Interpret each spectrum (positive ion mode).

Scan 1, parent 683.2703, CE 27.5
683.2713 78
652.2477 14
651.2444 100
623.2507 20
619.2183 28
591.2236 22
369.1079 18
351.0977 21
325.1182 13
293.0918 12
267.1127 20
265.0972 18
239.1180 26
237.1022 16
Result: Mass differences fit CH4O to 651.2444, C2H4O2 to 623.2507. No formula scored well. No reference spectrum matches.

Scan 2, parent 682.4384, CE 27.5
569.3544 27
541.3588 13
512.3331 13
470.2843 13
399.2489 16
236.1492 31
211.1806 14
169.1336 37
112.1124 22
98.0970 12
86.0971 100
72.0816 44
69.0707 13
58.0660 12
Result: Low-mass fragments fit 169.1336 C9H17N2O+, 112.1124 C7H14N+, 98.0970 C6H12N+, 86.0971 C5H12N+. Commonly read as 86.0971 (leucine or isoleucine immonium), though other structures fit. No formula scored well. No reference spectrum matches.

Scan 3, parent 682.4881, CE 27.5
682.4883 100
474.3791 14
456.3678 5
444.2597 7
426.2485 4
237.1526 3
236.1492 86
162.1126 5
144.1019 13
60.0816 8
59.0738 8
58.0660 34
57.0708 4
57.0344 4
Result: Best ion formula, uncertain: C38H68NO9+.
Annotated peaks: 57.0344 C3H5O+; 57.0708 C4H9+; 58.0660 C3H8N+; 60.0816 C3H10N+; 144.1019 C7H14NO2+; 162.1126 C7H16NO3+; 236.1492 C10H22NO5+; 426.2485 C22H36NO7+; 444.2597 C22H38NO8+; 474.3791 C26H52NO6+; 682.4883 C38H68NO9+ precursor

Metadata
Organism listed for the study: Lygodium japonicum
Mass spectrometer: Q Exactive
Dataset: Reference metabolome of Lygodium japonicum, several tissues, redundant spectra removed
